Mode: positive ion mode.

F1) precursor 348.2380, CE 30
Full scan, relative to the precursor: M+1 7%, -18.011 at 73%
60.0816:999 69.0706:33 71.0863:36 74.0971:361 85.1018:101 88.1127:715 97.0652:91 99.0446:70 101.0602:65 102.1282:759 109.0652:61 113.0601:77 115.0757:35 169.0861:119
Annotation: Tentative composition C17H34NO6+. Estimated probability 0.85. RT = 15.2 min.
Peak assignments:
m/z 169.0861 C9H13O3+
m/z 113.0601 C6H9O2+
m/z 109.0652 C7H9O+
m/z 101.0602 C5H9O2+
m/z 99.0446 C5H7O2+
m/z 97.0652 C6H9O+
m/z 85.1018 C6H13+

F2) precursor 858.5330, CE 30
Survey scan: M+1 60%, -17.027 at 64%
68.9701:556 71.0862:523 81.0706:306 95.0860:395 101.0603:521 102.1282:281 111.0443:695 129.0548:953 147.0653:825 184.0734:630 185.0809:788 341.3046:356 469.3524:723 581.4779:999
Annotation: Small ions: 129.0548 C6H9O3+, 111.0443 C6H7O2+, 102.1282 C6H16N+, 101.0603 C5H9O2+, 95.0860 C7H11+, 81.0706 C6H9+, 71.0862 C5H11+. Formula: undetermined. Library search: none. RT = 15.2 min

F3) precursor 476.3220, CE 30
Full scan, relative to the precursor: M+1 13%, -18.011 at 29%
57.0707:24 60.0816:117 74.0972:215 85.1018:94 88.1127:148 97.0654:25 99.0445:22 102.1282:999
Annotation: Small ions: 102.1282 C6H16N+, 88.1127 C5H14N+, 85.1018 C6H13+, 74.0972 C4H12N+. Ranked ion formulas (unconfirmed): C24H46NO8+ (score 0.86, explains 85%). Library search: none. RT = 15.3 min

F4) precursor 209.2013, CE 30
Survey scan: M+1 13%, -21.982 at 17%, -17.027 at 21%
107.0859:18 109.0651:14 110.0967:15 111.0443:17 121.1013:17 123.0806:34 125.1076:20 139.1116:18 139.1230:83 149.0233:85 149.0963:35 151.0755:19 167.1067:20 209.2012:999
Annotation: Tentative composition C13H25N2+. This scan alone may not settle the call. RT = 15.3 min

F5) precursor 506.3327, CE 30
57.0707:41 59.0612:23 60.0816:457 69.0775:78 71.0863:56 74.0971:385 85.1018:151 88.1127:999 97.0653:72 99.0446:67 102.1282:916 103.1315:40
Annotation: Small ions: 102.1282 C6H16N+, 99.0446 C5H7O2+, 97.0653 C6H9O+, 88.1127 C5H14N+, 85.1018 C6H13+, 74.0971 C4H12N+, 71.0863 C5H11+. Formula: undetermined. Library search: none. The spectrum may be mixed. RT = 15.3 min

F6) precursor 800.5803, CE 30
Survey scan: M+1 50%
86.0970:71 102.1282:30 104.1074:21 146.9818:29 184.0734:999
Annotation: Tentative composition C44H83NO9P+. Likely class: Glycerophospholipids. Estimated probability 0.88. RT = 15.3 min.
Peak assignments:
m/z 184.0734 C5H15NO4P+
m/z 86.0970 C5H12N+

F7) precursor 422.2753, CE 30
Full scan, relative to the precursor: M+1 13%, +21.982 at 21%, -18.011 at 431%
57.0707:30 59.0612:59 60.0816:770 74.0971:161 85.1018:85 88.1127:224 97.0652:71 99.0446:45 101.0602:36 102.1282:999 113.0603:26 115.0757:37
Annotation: Small ions: 102.1282 C6H16N+, 97.0652 C6H9O+, 88.1127 C5H14N+, 85.1018 C6H13+, 74.0971 C4H12N+. Formula: undetermined. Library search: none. RT = 15.3 min

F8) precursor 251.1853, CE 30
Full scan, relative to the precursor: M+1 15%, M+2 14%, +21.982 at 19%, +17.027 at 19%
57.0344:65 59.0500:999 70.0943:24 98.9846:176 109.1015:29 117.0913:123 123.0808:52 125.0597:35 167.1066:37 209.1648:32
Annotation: Tentatively Tetrapropylene glycol, CC(O)COC(C)COC(C)COC(C)CO or a related isomer (C12H26O5, [M+H]+). Likely class: Organooxygen compounds. Estimated probability 0.51. RT = 15.3 min.
Peak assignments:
m/z 123.0808 C8H11O+
m/z 117.0913 C6H13O2+
m/z 59.0500 C3H7O+
m/z 57.0344 C3H5O+
Possible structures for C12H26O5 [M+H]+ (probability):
Tetrapropylene glycol, CC(O)COC(C)COC(C)COC(C)CO: 0.32
CC(O)COCC(C)OC(C)COCC(C)O: 0.07
1-[2-[2-(2-hydroxypropoxy)propoxy]propoxy]propan-2-ol, CC(O)COCC(C)OCC(C)OCC(C)O: 0.06
3-[3-[3-(3-hydroxypropoxy)propoxy]propoxy]propan-1-ol, OCCCOCCCOCCCOCCCO: 0.04
not listed: 0.51

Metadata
Organism: Homo sapiens
Acquired on: Thermo Q Exactive Orbitrap
Preparation in this study: Cells scraped, lipids extracted with methanol/MTBE/water, upper phase dried; reversed-phase C18 LC on Thermo Q Exactive Orbitrap with positive/negative polarity switching.
Sample: material: pancreatic cancer cells; strain: MiaPaCa-2; extract: methanol/MTBE/water lipid extraction (upper MTBE phase); chromatography: Reversed phase; Cadenza CD-C18 HPLC column (3.0 μm) 2.0 mm i.d. x 150 mm length (Imtakt, CD025)
Dataset: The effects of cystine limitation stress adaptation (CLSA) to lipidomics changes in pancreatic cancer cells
